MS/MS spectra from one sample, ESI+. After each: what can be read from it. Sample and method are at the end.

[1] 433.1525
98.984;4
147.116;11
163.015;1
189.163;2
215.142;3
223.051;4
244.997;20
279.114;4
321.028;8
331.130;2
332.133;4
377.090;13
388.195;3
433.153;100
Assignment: Tentative formulas, best first: C24H27NaO4P+, score 0.12. Mass differences fit C4H8 to 377.090. Low-mass fragments fit 147.116 C11H15+. Observed at 557 s.

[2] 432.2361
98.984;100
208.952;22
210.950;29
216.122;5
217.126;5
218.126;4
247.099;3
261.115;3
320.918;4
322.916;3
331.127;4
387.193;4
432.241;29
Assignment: Tentative composition C24H34NO6+. A better scan would help confirm this. Some main peaks are unassigned, so the spectrum may be mixed. Observed at 495 s.

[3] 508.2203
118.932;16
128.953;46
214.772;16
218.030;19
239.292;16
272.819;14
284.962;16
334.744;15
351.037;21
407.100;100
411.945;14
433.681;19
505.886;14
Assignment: Tentative formulas, best first: C22H40NO8P2+, score 0.09. Observed at 577 s.

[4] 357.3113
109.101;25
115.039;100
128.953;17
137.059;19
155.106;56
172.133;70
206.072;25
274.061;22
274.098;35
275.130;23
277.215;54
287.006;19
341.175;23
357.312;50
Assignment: Tentative formulas, best first: C20H41N2O3+, score 0.09. Low-mass fragments fit 155.106 C9H15O2+, 115.039 C5H7O3+, 109.101 C8H13+. Observed at 482 s.

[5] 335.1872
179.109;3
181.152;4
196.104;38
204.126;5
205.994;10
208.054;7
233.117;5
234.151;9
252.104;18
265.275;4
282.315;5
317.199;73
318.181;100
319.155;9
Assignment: The ion is C19H28ClN2O+. A better scan would help confirm this. Some main peaks are unassigned, so the spectrum may be mixed. Observed at 669 s.

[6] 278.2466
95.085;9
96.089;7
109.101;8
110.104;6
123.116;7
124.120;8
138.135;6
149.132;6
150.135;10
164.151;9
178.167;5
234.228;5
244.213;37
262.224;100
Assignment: The ion is C18H32NO+. A better scan would help confirm this. Some main peaks are unassigned, so the spectrum may be mixed. Observed at 647 s.

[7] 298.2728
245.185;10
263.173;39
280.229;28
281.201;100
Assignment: Tentative composition C18H36NO2+. Some main peaks are unassigned, so the spectrum may be mixed. Observed at 573 s.

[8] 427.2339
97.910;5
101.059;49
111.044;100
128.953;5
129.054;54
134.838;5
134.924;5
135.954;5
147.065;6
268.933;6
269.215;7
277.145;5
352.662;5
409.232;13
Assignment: Tentative formulas, best first: C19H39O8S+, score 0.14. Low-mass fragments fit 111.044 C6H7O2+, 101.059 C5H9O2+. Observed at 607 s.

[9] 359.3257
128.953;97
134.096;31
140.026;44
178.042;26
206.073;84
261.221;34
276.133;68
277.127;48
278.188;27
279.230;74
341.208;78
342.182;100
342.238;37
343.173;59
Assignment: Tentative composition C20H43N2O3+. A better scan would help confirm this. Some main peaks are unassigned, so the spectrum may be mixed. Observed at 558 s.

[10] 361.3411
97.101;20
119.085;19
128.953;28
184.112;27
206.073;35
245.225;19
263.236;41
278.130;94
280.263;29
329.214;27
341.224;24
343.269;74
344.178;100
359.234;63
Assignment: Low-mass fragments fit 119.085 C9H11+, 97.101 C7H13+. Observed at 568 s.

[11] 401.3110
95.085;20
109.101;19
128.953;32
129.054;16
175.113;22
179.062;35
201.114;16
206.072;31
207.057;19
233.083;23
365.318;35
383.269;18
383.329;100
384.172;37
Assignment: Low-mass fragments fit 129.054 C6H9O3+, 109.101 C8H13+, 95.085 C7H11+. Observed at 493 s.

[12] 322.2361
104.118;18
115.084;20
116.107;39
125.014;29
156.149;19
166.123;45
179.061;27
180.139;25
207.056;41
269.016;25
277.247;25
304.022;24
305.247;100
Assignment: Tentative composition C19H32NO3+. Observed at 675 s.

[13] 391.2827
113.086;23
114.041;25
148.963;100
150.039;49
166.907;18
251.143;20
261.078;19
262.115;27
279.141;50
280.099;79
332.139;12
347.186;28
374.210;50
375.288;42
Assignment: Tentative composition C24H39O4+. Some main peaks are unassigned, so the spectrum may be mixed. Observed at 642 s.

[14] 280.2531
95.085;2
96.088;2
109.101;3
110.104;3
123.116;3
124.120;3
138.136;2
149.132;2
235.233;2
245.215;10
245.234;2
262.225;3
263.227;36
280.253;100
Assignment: Mass differences fit NH3 to 263.227. Observed at 624 s.

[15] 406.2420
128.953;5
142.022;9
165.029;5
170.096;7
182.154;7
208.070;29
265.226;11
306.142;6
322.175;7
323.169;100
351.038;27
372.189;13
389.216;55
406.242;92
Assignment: Mass differences fit NH3 to 389.216. Low-mass fragments fit 170.096 C12H12N+. Observed at 528 s.

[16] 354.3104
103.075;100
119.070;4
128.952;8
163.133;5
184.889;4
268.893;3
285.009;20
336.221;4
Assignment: Likely siloxane background ion. A better scan would help confirm this. Observed at 533 s.

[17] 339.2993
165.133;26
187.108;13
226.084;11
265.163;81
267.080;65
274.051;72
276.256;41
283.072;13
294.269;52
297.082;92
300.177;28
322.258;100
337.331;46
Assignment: Tentative composition C20H39N2O2+. A better scan would help confirm this. Observed at 640 s.

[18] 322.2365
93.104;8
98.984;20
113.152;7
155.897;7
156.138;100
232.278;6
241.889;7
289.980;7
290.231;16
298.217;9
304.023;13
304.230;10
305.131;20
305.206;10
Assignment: Ion C19H32NO3+, likely [M+H]+ of C19H31NO3; structure open. A better scan would help confirm this. Observed at 610 s.
Peaks: 156.138: C9H18NO+

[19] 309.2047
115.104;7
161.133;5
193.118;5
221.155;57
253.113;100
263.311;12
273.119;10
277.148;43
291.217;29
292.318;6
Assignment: The ion is C18H29O4+. A better scan would help confirm this. Some main peaks are unassigned, so the spectrum may be mixed. Observed at 652 s.

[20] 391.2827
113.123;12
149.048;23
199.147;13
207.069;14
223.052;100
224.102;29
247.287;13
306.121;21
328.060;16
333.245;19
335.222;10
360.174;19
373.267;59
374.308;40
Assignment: Tentative composition C24H39O4+. Some main peaks are unassigned, so the spectrum may be mixed. Observed at 574 s.

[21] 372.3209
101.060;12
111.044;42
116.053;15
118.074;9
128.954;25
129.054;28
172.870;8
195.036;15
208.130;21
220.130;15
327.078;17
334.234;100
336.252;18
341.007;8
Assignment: Low-mass fragments fit 111.044 C6H7O2+, 101.060 C5H9O2+. Observed at 505 s.

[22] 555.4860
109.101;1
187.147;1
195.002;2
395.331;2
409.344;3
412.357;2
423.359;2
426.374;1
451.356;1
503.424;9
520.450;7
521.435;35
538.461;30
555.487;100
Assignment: Tentative formulas, best first: C36H63N2O2+, score 0.87. The first would be C36H62N2O2 as [M+H]+. Assuming C36H63N2O2+: main product ions: 538.461 C36H60NO2+, 520.450 C36H58NO+, 426.374 C29H48NO+, 412.357 C28H46NO+, 409.344 C29H45O+, 395.331 C28H43O+. Mass differences fit NH3 to 538.461, H2O + NH3 to 520.450. Observed at 640 s.

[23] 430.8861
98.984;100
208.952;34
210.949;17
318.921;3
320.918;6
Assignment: Likely inorganic or metal-containing ion. Observed at 634 s.

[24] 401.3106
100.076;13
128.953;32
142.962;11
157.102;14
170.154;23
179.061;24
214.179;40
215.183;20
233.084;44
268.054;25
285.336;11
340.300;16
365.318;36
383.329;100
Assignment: Low-mass fragments fit 170.154 C10H20NO+, 100.076 C5H10NO+. Observed at 550 s.

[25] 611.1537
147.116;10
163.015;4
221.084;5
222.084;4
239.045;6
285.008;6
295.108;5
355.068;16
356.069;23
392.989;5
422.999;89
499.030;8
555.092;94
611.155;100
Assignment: Mass differences fit C4H8 to 555.092. Low-mass fragments fit 147.116 C11H15+. Observed at 534 s.

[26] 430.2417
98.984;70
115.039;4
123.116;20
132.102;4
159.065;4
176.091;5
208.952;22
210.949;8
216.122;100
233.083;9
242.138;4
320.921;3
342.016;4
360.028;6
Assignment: [M+H]+ of C21H35NO8; best candidate, uncertain: COC(=O)CCC(=O)OCCN1C(C)(C)CC(OC(=O)CCC(=O)OC)CC1(C)C. Likely class: Carboxylic acids and derivatives. Observed at 502 s.
Possible structures for C21H35NO8 [M+H]+ (probability): 0.64 COC(=O)CCC(=O)OCCN1C(C)(C)CC(OC(=O)CCC(=O)OC)CC1(C)C; 0.03 CC1(C)CC(OC(=O)CCCC(=O)O)CC(C)(C)N1CCOC(=O)CCCC(=O)O (in silico); 0.33 not listed
Peaks: 123.116: C9H15+; 132.102: C6H14NO2+; 176.091: C7H14NO4+; 216.122: C10H18NO4+; 242.138: C12H20NO4+

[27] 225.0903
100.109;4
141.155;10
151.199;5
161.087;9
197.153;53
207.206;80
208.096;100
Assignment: The ion is C15H13O2+. A better scan would help confirm this. Some main peaks are unassigned, so the spectrum may be mixed. Observed at 536 s.

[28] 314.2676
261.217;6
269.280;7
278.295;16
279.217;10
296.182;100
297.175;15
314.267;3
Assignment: Tentative composition C18H36NO3+. Some main peaks are unassigned, so the spectrum may be mixed. Observed at 567 s.

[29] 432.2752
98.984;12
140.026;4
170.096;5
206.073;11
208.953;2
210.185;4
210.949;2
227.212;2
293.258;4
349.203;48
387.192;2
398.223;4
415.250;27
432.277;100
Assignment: Tentative formulas, best first: C25H39ClN3O+, score 0.43. Mass differences fit NH3 to 415.250. Low-mass fragments fit 170.096 C12H12N+. Observed at 627 s.

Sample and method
Source: Mus musculus
Mass spectrometer: LTQ Orbitrap Velos
Study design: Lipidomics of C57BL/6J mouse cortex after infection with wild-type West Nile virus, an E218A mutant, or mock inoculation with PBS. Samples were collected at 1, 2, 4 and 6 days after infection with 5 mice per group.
Treatment: mock (PBS)
Material: brain cortex
Strain: C57BL/6J
Method: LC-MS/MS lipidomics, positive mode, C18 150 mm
Extract: MPLEx chloroform/methanol, lipid phase
Time: 4 days
Data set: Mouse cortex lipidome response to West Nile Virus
